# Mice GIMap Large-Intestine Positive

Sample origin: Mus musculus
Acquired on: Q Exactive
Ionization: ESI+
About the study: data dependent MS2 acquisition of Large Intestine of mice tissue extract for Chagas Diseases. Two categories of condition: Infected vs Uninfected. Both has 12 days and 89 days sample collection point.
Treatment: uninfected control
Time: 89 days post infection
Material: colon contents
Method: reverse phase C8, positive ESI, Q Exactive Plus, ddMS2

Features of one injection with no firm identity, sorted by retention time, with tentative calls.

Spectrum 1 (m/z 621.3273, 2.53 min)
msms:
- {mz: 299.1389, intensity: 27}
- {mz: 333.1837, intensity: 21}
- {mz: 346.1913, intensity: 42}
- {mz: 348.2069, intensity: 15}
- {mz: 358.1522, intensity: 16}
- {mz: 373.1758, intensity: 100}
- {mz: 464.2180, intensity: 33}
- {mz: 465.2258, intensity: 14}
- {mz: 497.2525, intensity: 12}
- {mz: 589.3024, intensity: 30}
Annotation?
Ion C34H45N4O7+, likely [M+H]+ of C34H44N4O7; structure open.
Candidates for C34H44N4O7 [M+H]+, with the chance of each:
CCC1=C(C)C(Cc2[nH]c(C=C3N=C(C=C4NC(=O)C(C)C4C(C)OC)C(C)=C3CCC(=O)O)c(CCC(=O)O)c2C)NC1=O (in silico) 0.08
CCC1=C(C)C(=O)NC1Cc1[nH]c(C=C2N=C(C=C3NC(=O)C(C)C3C(C)OC)C(C)=C2CCC(=O)O)c(CCC(=O)O)c1C (in silico) 0.05
not listed 0.87
Annotated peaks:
299.1389 C17H19N2O3+
346.1913 C22H24N3O+
348.2069 C22H26N3O+
358.1522 C19H22N2O5+•
373.1758 C20H25N2O5+
464.2180 C26H30N3O5+
497.2525 C29H37O7+
589.3024 C33H41N4O6+ (CH4O lost)

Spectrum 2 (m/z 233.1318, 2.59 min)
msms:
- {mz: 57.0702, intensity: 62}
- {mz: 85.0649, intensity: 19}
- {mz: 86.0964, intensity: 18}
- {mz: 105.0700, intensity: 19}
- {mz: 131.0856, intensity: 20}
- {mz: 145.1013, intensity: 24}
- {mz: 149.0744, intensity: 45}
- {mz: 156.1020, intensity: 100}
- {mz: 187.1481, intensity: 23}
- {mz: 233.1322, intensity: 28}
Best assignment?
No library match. Formula candidates: C10H21N2O2S+ (score 0.36, explains 82%). By mass alone: 156.1020 C8H14NO2+, 145.1013 C11H13+, 131.0856 C10H11+, 105.0700 C8H9+, 86.0964 C5H12N+, 85.0649 C5H9O+, 57.0702 C4H9+. Commonly read as 86.0964 (leucine or isoleucine immonium), though other structures fit.

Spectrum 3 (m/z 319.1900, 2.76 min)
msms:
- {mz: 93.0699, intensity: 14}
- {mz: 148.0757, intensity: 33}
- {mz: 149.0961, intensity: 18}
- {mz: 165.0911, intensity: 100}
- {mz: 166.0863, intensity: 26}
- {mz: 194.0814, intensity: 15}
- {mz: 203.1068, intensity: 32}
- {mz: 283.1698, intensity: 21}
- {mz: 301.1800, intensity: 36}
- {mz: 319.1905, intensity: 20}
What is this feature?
Ion C19H27O4+, likely [M+H]+ of C19H26O4; structure open.
Candidates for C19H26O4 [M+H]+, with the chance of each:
Cc1c(C)c2c(c(C)c1O)C=CC(C)(CCCC(C)C(=O)O)O2 (in silico) 0.12
not listed 0.88
Annotated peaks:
93.0699 C7H9+
149.0961 C10H13O+
165.0911 C10H13O2+
203.1068 C13H15O2+
283.1698 C19H23O2+ (2 H2O lost)
301.1800 C19H25O3+ (H2O lost)
319.1905 C19H27O4+ precursor

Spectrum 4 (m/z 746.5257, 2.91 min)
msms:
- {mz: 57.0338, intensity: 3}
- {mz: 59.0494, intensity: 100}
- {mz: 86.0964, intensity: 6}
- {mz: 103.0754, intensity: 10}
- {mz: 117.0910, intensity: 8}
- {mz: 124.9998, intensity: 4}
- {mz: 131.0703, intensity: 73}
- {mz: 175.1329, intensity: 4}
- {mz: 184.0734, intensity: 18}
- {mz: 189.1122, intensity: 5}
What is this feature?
Ion C36H76NO14+, likely [M+NH4]+ of C36H72O14; structure open.
Candidates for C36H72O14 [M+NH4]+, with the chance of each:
CC(O)COC(C)COC(C)COC(C)COC(C)COC(C)COC(C)COC(C)COC(C)COC(C)COC(C)COCCC(=O)O 0.07
CC(O)COC(C)COC(C)COC(C)COC(C)COC(C)COC(C)COC(C)COC(C)COC(C)COC(C)COC(C)C(=O)O (in silico) 0.05
not listed 0.88
Annotated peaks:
59.0494 C3H7O+
103.0754 C5H11O2+
117.0910 C6H13O2+
131.0703 C6H11O3+
175.1329 C9H19O3+
184.0734 C9H12O4+•
189.1122 C9H17O4+

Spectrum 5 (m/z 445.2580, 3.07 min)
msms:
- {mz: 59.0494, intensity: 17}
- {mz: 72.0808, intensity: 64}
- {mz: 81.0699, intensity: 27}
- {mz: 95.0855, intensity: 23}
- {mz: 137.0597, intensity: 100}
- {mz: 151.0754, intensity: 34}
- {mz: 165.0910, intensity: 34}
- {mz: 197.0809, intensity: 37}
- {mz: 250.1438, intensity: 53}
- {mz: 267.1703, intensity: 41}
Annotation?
The ion is C26H37O6+. This scan alone may not settle the call.
Annotated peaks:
59.0494 C3H7O+
81.0699 C6H9+
95.0855 C7H11+
137.0597 C8H9O2+
151.0754 C9H11O2+
165.0910 C10H13O2+
197.0809 C10H13O4+

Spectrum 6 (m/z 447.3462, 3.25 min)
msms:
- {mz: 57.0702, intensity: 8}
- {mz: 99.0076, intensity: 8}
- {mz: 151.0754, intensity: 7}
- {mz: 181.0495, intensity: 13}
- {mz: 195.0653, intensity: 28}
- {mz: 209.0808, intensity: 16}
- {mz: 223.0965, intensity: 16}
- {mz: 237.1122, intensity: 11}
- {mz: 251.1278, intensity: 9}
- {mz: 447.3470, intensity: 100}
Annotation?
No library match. Formula: undetermined. By mass alone: 99.0076 C4H3O3+, 57.0702 C4H9+.

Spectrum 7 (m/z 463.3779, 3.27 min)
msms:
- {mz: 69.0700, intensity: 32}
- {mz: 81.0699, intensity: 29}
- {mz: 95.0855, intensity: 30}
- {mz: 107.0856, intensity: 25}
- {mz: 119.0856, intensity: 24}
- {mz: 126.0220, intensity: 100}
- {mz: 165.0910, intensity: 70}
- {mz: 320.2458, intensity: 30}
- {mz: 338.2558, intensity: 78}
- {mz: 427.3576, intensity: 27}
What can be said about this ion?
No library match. Formula: undetermined. Precursor loses 2 H2O to 427.3576. By mass alone: 119.0856 C9H11+, 107.0856 C8H11+, 95.0855 C7H11+, 81.0699 C6H9+, 69.0700 C5H9+.

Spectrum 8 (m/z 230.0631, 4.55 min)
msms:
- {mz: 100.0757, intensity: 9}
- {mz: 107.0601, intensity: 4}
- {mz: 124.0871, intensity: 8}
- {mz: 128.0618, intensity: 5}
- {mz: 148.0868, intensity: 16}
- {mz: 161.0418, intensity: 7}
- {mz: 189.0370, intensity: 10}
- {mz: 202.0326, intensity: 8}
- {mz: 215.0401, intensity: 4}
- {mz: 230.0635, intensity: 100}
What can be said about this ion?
Best ion formula, uncertain: C13H12NOS+. The call may need more than this one scan.

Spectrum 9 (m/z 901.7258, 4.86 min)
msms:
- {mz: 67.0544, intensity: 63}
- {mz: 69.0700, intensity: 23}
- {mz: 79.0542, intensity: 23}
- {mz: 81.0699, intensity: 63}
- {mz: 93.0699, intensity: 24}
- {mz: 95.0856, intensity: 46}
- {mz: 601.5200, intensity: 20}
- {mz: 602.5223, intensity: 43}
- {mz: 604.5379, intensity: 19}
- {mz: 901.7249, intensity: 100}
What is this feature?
Best ion formula, uncertain: C57H98NaO6+.
Annotated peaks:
67.0544 C5H7+
69.0700 C5H9+
79.0542 C6H7+
81.0699 C6H9+
93.0699 C7H9+
95.0856 C7H11+
601.5200 C39H69O4+
901.7249 C57H98NaO6+ precursor

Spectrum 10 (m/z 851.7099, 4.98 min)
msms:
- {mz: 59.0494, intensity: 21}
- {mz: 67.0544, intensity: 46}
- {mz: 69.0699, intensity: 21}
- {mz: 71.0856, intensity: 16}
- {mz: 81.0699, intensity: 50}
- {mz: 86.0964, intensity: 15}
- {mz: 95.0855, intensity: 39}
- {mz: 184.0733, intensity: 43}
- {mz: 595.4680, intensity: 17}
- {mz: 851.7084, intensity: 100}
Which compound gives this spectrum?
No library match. Formula: undetermined. By mass alone: 95.0855 C7H11+, 86.0964 C5H12N+, 81.0699 C6H9+, 71.0856 C5H11+, 69.0699 C5H9+, 67.0544 C5H7+, 59.0494 C3H7O+.

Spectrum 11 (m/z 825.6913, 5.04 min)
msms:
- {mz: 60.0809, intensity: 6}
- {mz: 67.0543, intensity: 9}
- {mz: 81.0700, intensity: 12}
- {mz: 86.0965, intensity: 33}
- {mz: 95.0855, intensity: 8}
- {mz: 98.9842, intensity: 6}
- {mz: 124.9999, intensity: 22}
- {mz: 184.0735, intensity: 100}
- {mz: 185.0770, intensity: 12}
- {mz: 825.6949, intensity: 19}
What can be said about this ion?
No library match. Formula: undetermined. By mass alone: 95.0855 C7H11+, 86.0965 C5H12N+, 81.0700 C6H9+, 67.0543 C5H7+, 60.0809 C3H10N+.

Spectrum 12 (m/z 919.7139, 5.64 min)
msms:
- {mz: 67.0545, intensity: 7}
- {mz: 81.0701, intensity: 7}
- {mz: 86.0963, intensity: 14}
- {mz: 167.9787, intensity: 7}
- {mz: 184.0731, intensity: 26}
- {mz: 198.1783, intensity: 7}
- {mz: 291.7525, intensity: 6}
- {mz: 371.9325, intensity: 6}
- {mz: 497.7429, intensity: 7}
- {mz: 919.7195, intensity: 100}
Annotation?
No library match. Formula: undetermined. By mass alone: 86.0963 C5H12N+, 81.0701 C6H9+, 67.0545 C5H7+.

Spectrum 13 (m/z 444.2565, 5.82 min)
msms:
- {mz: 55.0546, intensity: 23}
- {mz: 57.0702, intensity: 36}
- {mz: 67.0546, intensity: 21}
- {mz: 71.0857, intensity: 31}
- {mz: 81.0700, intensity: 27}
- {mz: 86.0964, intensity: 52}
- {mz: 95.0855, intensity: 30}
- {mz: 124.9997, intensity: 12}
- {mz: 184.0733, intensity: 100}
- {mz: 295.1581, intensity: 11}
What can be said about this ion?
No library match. Formula candidates: C20H39NNaO8+ (score 0.20, explains 77%). By mass alone: 95.0855 C7H11+, 86.0964 C5H12N+, 81.0700 C6H9+, 71.0857 C5H11+, 67.0546 C5H7+, 57.0702 C4H9+, 55.0546 C4H7+.

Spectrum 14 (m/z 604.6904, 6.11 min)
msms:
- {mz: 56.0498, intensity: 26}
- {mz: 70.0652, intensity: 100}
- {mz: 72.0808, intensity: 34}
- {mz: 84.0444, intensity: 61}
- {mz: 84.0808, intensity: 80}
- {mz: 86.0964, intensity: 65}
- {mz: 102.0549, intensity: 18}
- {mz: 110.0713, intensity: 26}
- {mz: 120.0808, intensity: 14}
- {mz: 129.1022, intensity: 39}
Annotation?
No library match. Formula: undetermined. By mass alone: 129.1022 C6H13N2O+, 120.0808 C8H10N+, 110.0713 C5H8N3+, 102.0549 C4H8NO2+, 86.0964 C5H12N+, 84.0808 C5H10N+, 84.0444 C4H6NO+, 72.0808 C4H10N+, 70.0652 C4H8N+, 56.0498 C3H6N+. Commonly read as 110.0713 (histidine immonium), 86.0964 (leucine or isoleucine immonium), 84.0808 (lysine or pipecolate immonium), though other structures fit.

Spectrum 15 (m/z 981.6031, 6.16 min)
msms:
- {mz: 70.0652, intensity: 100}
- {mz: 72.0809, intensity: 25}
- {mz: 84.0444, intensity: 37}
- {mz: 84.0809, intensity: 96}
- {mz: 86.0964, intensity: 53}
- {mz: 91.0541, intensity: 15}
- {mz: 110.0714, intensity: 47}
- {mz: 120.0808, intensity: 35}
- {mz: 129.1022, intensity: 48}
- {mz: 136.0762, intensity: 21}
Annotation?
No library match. Formula: undetermined. By mass alone: 136.0762 C8H10NO+, 129.1022 C6H13N2O+, 120.0808 C8H10N+, 110.0714 C5H8N3+, 91.0541 C7H7+, 86.0964 C5H12N+, 84.0809 C5H10N+, 84.0444 C4H6NO+, 72.0809 C4H10N+, 70.0652 C4H8N+. Commonly read as 136.0762 (tyrosine immonium), 120.0808 (phenylalanine immonium), 110.0714 (histidine immonium), though other structures fit.

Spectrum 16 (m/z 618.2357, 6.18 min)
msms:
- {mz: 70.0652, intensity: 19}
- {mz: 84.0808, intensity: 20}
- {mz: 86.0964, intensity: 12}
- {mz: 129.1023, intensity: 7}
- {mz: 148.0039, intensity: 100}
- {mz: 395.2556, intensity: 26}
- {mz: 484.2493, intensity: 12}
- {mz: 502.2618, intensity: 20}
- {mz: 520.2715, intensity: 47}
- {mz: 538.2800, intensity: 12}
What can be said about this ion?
[M+Na]+ of C26H45NO10S2; a weak lead is 3-Sulfocholyltaurine, CC(CCC(=O)NCCS(=O)(=O)O)C1CCC2C3C(O)CC4CC(OS(=O)(=O)O)CCC4(C)C3CC(O)C12C or something close to it.
Candidates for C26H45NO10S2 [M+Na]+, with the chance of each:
3-Sulfocholyltaurine, CC(CCC(=O)NCCS(=O)(=O)O)C1CCC2C3C(O)CC4CC(OS(=O)(=O)O)CCC4(C)C3CC(O)C12C 0.10
CC(CCC(=O)NCCS(=O)(=O)O)C1CCC2C3C(OS(=O)(=O)O)CC4CC(O)CCC4(C)C3CC(O)C12C 0.09
CC(CCC(=O)NCCS(=O)(=O)O)C1CCC2C3C(OS(=O)(=O)O)C(O)C4CC(O)CCC4(C)C3CCC12C 0.07
not listed 0.74
Annotated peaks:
70.0652 C4H8N+
84.0808 C5H10N+
86.0964 C5H12N+
484.2493 C25H40O7S+•
520.2715 C26H43NNaO6S+ (H2O4S lost)
538.2800 C26H45NNaO7S+ (SO3 lost)

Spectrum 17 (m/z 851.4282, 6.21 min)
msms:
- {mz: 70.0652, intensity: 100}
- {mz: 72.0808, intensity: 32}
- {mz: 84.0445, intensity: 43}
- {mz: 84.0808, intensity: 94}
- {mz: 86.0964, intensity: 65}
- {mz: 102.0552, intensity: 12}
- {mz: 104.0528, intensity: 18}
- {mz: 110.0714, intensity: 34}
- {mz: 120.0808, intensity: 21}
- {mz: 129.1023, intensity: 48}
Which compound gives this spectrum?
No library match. Formula: undetermined. By mass alone: 129.1023 C6H13N2O+, 120.0808 C8H10N+, 110.0714 C5H8N3+, 102.0552 C4H8NO2+, 86.0964 C5H12N+, 84.0808 C5H10N+, 84.0445 C4H6NO+, 72.0808 C4H10N+, 70.0652 C4H8N+. Commonly read as 120.0808 (phenylalanine immonium), 110.0714 (histidine immonium), 86.0964 (leucine or isoleucine immonium), though other structures fit.
